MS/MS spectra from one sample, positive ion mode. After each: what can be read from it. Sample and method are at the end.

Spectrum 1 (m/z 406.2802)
55.055[6] = C4H7+; 57.034[4] = C3H5O+; 57.070[30] = C4H9+; 67.054[8] = C5H7+; 81.070[7] = C6H9+; 83.086[11] = C6H11+; 93.070[6] = C7H9+; 95.085[6] = C7H11+; 97.101[31] = C7H13+; 107.085[13] = C8H11+; 109.101[12] = C8H13+; 125.096[47]; 126.100[5]; 127.112[30] = C8H15O+; 135.080[7] = C9H11O+; 145.122[6] = C8H17O2+; 153.091[6] = C9H13O2+; 171.102[9] = C9H15O3+; 189.112[41] = C9H17O4+; 190.116[5]; 201.149[100] = C11H21O3+; 202.152[13]; 227.128[64]; 228.131[9]; 245.138[53] = C12H21O5+; 246.141[7]; 249.146[7]; 355.263[8]; 371.243[52] = C20H35O6+ (H2O + NH3 lost); 372.246[14]; 373.279[4].
Result: Tentative composition C20H40NO7+. RT 297 s.

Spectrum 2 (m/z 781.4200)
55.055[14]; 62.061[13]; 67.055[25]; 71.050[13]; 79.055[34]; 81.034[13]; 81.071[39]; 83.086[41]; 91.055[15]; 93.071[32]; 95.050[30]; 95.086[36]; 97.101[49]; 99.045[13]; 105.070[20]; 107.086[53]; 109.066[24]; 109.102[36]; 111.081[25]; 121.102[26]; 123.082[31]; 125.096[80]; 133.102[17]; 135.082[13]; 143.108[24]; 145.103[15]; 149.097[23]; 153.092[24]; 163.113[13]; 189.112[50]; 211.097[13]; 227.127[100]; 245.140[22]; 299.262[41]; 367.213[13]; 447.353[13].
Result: By mass alone: 133.102 C10H13+, 121.102 C9H13+, 111.081 C7H11O+, 109.102 C8H13+, 109.066 C7H9O+, 107.086 C8H11+, 105.070 C8H9+, 99.045 C5H7O2+, 97.101 C7H13+, 95.086 C7H11+, 95.050 C6H7O+, 93.071 C7H9+, 91.055 C7H7+, 83.086 C6H11+, 81.071 C6H9+, 81.034 C5H5O+, 79.055 C6H7+, 71.050 C4H7O+, 67.055 C5H7+, 62.061 C2H8NO+, 55.055 C4H7+. RT 298 s.

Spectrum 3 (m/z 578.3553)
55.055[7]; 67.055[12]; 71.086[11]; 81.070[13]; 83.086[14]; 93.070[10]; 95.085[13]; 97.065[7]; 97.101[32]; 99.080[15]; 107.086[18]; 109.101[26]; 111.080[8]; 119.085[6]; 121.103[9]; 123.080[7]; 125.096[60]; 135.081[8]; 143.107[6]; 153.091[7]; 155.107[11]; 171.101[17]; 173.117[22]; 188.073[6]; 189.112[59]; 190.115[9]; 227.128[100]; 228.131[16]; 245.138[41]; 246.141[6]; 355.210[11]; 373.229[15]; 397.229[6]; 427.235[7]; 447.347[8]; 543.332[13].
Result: By mass alone: 119.085 C9H11+, 109.101 C8H13+, 107.086 C8H11+, 97.101 C7H13+, 95.085 C7H11+, 93.070 C7H9+, 83.086 C6H11+, 81.070 C6H9+, 71.086 C5H11+, 67.055 C5H7+, 55.055 C4H7+. RT 298 s.

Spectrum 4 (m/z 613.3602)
55.055[16] = C4H7+; 67.055[21] = C5H7+; 71.050[13] = C4H7O+; 79.054[16] = C6H7+; 81.070[30] = C6H9+; 83.049[14] = C5H7O+; 83.086[24] = C6H11+; 85.065[14] = C5H9O+; 93.070[32] = C7H9+; 95.049[14] = C6H7O+; 95.086[35] = C7H11+; 97.101[38] = C7H13+; 99.044[23] = C5H7O2+; 107.085[45] = C8H11+; 109.065[18] = C7H9O+; 109.101[25] = C8H13+; 111.080[20] = C7H11O+; 119.086[20] = C9H11+; 121.101[20] = C9H13+; 123.080[20]; 125.096[78]; 133.101[20] = C10H13+; 135.082[14]; 135.117[24] = C10H15+; 137.096[14] = C9H13O+; 145.101[16] = C11H13+; 149.096[19] = C10H13O+; 151.112[14] = C10H15O+; 153.091[17] = C9H13O2+; 163.112[42] = C11H15O+; 181.123[13] = C11H17O2+; 189.112[39] = C9H17O4+; 227.127[100] = C12H19O4+; 369.227[20] = C20H33O6+; 387.239[16] = C20H35O7+; 447.348[16] = C28H47O4+.
Result: Likely formula C32H52O11 ([M+H]+, ion C32H53O11+). RT 298 s.

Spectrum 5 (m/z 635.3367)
55.055[17] = C4H7+; 67.055[26] = C5H7+; 69.071[17] = C5H9+; 79.055[16] = C6H7+; 81.070[35] = C6H9+; 83.085[22] = C6H11+; 89.060[20] = C4H9O2+; 93.070[20] = C7H9+; 95.050[13] = C6H7O+; 95.085[32] = C7H11+; 97.066[15] = C6H9O+; 97.101[49] = C7H13+; 99.045[14] = C5H7O2+; 107.085[35] = C8H11+; 109.101[23] = C8H13+; 119.087[15]; 121.101[23] = C9H13+; 123.080[25]; 125.096[68]; 133.103[16]; 135.082[15]; 139.113[13]; 149.098[15]; 151.113[15]; 153.093[16]; 155.108[15]; 159.119[13]; 163.114[19]; 171.103[16]; 189.115[38]; 227.128[68] = C12H19O4+; 245.137[21]; 249.109[100] = C12H18NaO4+; 250.116[13]; 447.235[32]; 447.355[15].
Result: Tentative composition C32H52NaO11+. This ion alone may not settle the call. RT 298 s.

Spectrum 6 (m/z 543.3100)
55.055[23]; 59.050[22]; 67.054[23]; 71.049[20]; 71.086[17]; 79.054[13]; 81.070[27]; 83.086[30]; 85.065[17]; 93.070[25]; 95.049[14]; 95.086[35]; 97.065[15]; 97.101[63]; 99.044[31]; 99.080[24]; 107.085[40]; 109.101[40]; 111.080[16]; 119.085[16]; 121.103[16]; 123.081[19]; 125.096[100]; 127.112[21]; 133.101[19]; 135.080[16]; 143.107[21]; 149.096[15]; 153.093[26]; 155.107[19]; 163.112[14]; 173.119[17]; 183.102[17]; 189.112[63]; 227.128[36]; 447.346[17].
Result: By mass alone: 133.101 C10H13+, 119.085 C9H11+, 109.101 C8H13+, 107.085 C8H11+, 97.101 C7H13+, 95.086 C7H11+, 93.070 C7H9+, 83.086 C6H11+, 81.070 C6H9+, 79.054 C6H7+, 71.086 C5H11+, 67.054 C5H7+, 59.050 C3H7O+, 55.055 C4H7+. Tentative formulas, best first: C35H43O5+ (score 0.20, explains 95%). RT 298 s.

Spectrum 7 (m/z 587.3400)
55.055[15] = C4H7+; 59.050[25] = C3H7O+; 67.054[30] = C5H7+; 79.055[10] = C6H7+; 81.070[22] = C6H9+; 83.086[18] = C6H11+; 93.070[17] = C7H9+; 95.049[9] = C6H7O+; 95.085[19] = C7H11+; 97.065[10] = C6H9O+; 97.101[52] = C7H13+; 99.080[9] = C6H11O+; 107.085[28] = C8H11+; 109.101[40] = C8H13+; 111.080[16] = C7H11O+; 119.087[9]; 121.101[11] = C9H13+; 123.080[11]; 125.096[80]; 135.082[12]; 137.096[10] = C9H13O+; 143.109[10]; 149.096[10] = C10H13O+; 153.091[15] = C9H13O2+; 155.107[9] = C9H15O2+; 171.102[16] = C9H15O3+; 173.120[10]; 189.112[72] = C9H17O4+; 227.127[100] = C12H19O4+; 228.131[13]; 245.142[16]; 291.195[9] = C18H27O3+; 397.221[14] = C21H33O7+; 399.238[29] = C21H35O7+; 415.233[17] = C21H35O8+; 447.346[14] = C28H47O4+.
Result: Tentative composition C30H51O11+. RT 299 s.

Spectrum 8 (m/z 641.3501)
55.055[7] = C4H7+; 67.055[7] = C5H7+; 79.054[5] = C6H7+; 81.070[8] = C6H9+; 83.086[9] = C6H11+; 93.070[9] = C7H9+; 95.085[10] = C7H11+; 97.101[24] = C7H13+; 99.044[4] = C5H7O2+; 107.085[15] = C8H11+; 109.101[6] = C8H13+; 119.086[5] = C9H11+; 121.101[7] = C9H13+; 123.081[5]; 125.096[38]; 133.101[4] = C10H13+; 135.081[6] = C9H11O+; 135.117[15] = C10H15+; 143.107[4] = C8H15O2+; 145.101[10] = C11H13+; 153.091[8] = C9H13O2+; 163.112[27] = C11H15O+; 171.102[8] = C9H15O3+; 181.122[6] = C11H17O2+; 189.112[28] = C9H17O4+; 209.117[4] = C12H17O3+; 227.128[100] = C12H19O4+; 228.131[13]; 245.138[6]; 397.222[23]; 398.224[6]; 415.232[11]; 447.346[5]; 453.248[16]; 454.250[5]; 623.338[5] = C31H52NaO11+ (H2O lost).
Result: Tentative composition C31H54NaO12+. This ion alone may not settle the call. RT 299 s.

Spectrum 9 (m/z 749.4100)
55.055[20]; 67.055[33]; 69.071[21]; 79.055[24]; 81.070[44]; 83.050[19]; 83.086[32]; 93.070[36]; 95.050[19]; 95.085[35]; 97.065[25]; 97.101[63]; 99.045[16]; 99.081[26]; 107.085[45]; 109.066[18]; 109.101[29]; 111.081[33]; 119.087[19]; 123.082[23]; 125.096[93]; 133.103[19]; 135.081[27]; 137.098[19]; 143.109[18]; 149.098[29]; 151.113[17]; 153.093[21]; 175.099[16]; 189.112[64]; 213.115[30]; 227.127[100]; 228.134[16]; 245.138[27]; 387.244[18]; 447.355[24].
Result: By mass alone: 109.101 C8H13+, 107.085 C8H11+, 99.045 C5H7O2+, 97.101 C7H13+, 95.085 C7H11+, 95.050 C6H7O+, 93.070 C7H9+, 83.086 C6H11+, 83.050 C5H7O+, 81.070 C6H9+, 79.055 C6H7+, 69.071 C5H9+, 67.055 C5H7+, 55.055 C4H7+. RT 299 s.

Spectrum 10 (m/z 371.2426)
55.055[18] = C4H7+; 57.070[100] = C4H9+; 67.054[23] = C5H7+; 69.034[7] = C4H5O+; 69.070[9] = C5H9+; 71.086[7] = C5H11+; 79.054[8] = C6H7+; 81.070[18] = C6H9+; 83.086[33] = C6H11+; 85.065[7] = C5H9O+; 91.054[8] = C7H7+; 93.070[43] = C7H9+; 95.085[13] = C7H11+; 97.101[76] = C7H13+; 98.104[7]; 99.045[6] = C5H7O2+; 99.080[7] = C6H11O+; 107.086[28] = C8H11+; 109.101[29] = C8H13+; 111.080[15] = C7H11O+; 119.087[6]; 121.101[9] = C9H13+; 125.096[96]; 126.101[7]; 127.112[54] = C8H15O+; 128.115[6]; 135.080[12] = C9H11O+; 143.107[8] = C8H15O2+; 153.091[14] = C9H13O2+; 161.098[5]; 171.102[10] = C9H15O3+; 189.112[67] = C9H17O4+; 190.116[8]; 203.131[6]; 227.128[24] = C12H19O4+; 371.243[67] = C20H35O6+ precursor.
Result: Tentative composition C20H35O6+. RT 300 s.

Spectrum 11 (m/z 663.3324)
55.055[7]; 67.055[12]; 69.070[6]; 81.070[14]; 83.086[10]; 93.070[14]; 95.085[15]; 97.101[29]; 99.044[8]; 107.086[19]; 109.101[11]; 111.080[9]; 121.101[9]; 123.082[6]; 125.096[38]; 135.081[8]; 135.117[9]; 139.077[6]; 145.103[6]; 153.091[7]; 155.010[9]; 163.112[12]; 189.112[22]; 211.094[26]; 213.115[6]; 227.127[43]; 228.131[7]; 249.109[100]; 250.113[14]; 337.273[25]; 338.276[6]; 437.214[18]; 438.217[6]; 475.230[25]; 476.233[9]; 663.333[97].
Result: By mass alone: 135.117 C10H15+, 121.101 C9H13+, 109.101 C8H13+, 107.086 C8H11+, 97.101 C7H13+, 95.085 C7H11+, 93.070 C7H9+, 83.086 C6H11+, 81.070 C6H9+, 69.070 C5H9+, 67.055 C5H7+, 55.055 C4H7+. RT 300 s.

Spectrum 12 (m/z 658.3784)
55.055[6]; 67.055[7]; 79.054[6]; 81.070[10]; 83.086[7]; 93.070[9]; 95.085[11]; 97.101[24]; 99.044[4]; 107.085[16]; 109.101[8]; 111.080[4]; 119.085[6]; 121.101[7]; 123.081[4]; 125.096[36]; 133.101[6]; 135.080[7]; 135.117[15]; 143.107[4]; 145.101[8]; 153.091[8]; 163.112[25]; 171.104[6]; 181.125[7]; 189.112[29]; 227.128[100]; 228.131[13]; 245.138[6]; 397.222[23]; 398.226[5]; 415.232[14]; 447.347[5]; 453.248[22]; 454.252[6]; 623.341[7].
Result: By mass alone: 145.101 C11H13+, 135.117 C10H15+, 133.101 C10H13+, 121.101 C9H13+, 119.085 C9H11+, 109.101 C8H13+, 107.085 C8H11+, 97.101 C7H13+, 95.085 C7H11+, 93.070 C7H9+, 83.086 C6H11+, 81.070 C6H9+, 79.054 C6H7+, 67.055 C5H7+, 55.055 C4H7+. Tentative formulas, best first: C33H56NO12+ (score 0.20, explains 96%). RT 300 s.

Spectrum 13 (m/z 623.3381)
55.055[5] = C4H7+; 67.055[5] = C5H7+; 81.070[9] = C6H9+; 83.086[10] = C6H11+; 89.060[6] = C4H9O2+; 93.070[7] = C7H9+; 95.085[7] = C7H11+; 97.101[15] = C7H13+; 107.086[10] = C8H11+; 109.102[7] = C8H13+; 111.081[6] = C7H11O+; 121.101[4] = C9H13+; 123.081[5]; 123.118[8]; 125.096[30]; 133.103[6]; 135.080[4] = C9H11O+; 135.118[3]; 143.107[4] = C8H15O2+; 147.118[3]; 149.098[3]; 153.093[4]; 163.112[4] = C11H15O+; 189.112[14] = C9H17O4+; 209.115[39] = C10H18NaO3+; 210.118[5]; 211.094[30] = C9H16NaO4+; 225.109[5] = C10H18NaO4+; 227.127[26] = C12H19O4+; 423.206[4]; 435.235[26]; 436.238[8]; 437.213[22] = C21H34NaO8+; 447.356[4]; 451.232[4]; 623.339[100] = C31H52NaO11+ precursor.
Result: Likely formula C31H52O11 ([M+Na]+, ion C31H52NaO11+). RT 300 s.

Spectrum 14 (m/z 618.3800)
55.055[7] = C4H7+; 67.054[8] = C5H7+; 81.070[14] = C6H9+; 83.086[16] = C6H11+; 93.070[8] = C7H9+; 95.085[7] = C7H11+; 97.101[33] = C7H13+; 107.085[14] = C8H11+; 109.101[9] = C8H13+; 111.080[9] = C7H11O+; 121.101[4] = C9H13+; 123.080[5]; 123.117[18] = C9H15+; 125.096[57]; 133.101[8] = C10H13+; 135.080[7] = C9H11O+; 143.107[5] = C8H15O2+; 151.112[4] = C10H15O+; 153.091[10] = C9H13O2+; 171.102[12] = C9H15O3+; 175.099[5]; 187.133[9] = C10H19O3+; 189.112[44] = C9H17O4+; 213.112[13] = C11H17O4+; 227.128[100] = C12H19O4+; 228.131[11]; 245.137[11] = C12H21O5+; 383.205[6] = C20H31O7+; 397.222[25] = C21H33O7+; 398.225[6]; 413.253[31] = C22H37O7+; 414.256[9]; 415.232[20] = C21H35O8+; 447.346[5] = C28H47O4+; 583.347[13] = C31H51O10+ (H2O + NH3 lost); 584.352[6].
Result: Tentative composition C31H56NO11+. RT 301 s.

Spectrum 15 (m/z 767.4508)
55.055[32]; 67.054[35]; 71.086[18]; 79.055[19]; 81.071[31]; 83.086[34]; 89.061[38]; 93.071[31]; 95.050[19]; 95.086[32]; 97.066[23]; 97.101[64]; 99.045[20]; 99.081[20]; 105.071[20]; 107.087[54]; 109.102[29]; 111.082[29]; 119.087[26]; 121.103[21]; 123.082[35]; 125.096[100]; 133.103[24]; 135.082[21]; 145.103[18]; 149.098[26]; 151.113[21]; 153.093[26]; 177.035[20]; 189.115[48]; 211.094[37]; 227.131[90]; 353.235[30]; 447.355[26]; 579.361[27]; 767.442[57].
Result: By mass alone: 109.102 C8H13+, 107.087 C8H11+, 105.071 C8H9+, 99.081 C6H11O+, 99.045 C5H7O2+, 97.101 C7H13+, 97.066 C6H9O+, 95.086 C7H11+, 95.050 C6H7O+, 93.071 C7H9+, 89.061 C4H9O2+, 83.086 C6H11+, 81.071 C6H9+, 79.055 C6H7+, 71.086 C5H11+, 67.054 C5H7+, 55.055 C4H7+. Possible markers: 89.061 (polyethylene glycol unit). RT 301 s.

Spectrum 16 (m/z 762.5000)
55.055[11] = C4H7+; 67.054[15] = C5H7+; 69.070[8] = C5H9+; 79.055[8] = C6H7+; 81.070[16] = C6H9+; 83.085[19] = C6H11+; 93.070[14] = C7H9+; 95.049[9] = C6H7O+; 95.085[17] = C7H11+; 97.065[8] = C6H9O+; 97.101[39] = C7H13+; 99.080[8] = C6H11O+; 107.085[24] = C8H11+; 109.101[17] = C8H13+; 111.082[11] = C7H11O+; 121.101[9] = C9H13+; 123.080[10]; 125.096[62]; 126.100[8]; 133.101[8] = C10H13+; 135.082[9]; 139.077[7]; 151.112[8] = C10H15O+; 153.091[13] = C9H13O2+; 171.104[12] = C12H13N+•; 175.099[7]; 189.112[50] = C9H17O4+; 213.112[14] = C11H17O4+; 227.127[100] = C12H19O4+; 228.134[17]; 245.142[18] = C15H19NO2+•; 277.216[8] = C18H29O2+; 397.221[15] = C21H33O7+; 399.238[15] = C21H35O7+; 415.232[20] = C21H35O8+; 447.345[9] = C28H47O4+.
Result: Likely formula C39H68O13 ([M+NH4]+, ion C39H72NO13+). RT 301 s.

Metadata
Sample origin: Homo sapiens
Acquired on: Q Exactive
Study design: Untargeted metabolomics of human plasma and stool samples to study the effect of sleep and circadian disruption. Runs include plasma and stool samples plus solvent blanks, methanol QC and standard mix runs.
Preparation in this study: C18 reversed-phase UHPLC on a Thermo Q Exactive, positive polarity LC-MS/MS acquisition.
Method: C18 RP-UHPLC, positive mode, Q Exactive
Material: feces
Title: ONR HumanStudy
Tags: Sleep
MassIVE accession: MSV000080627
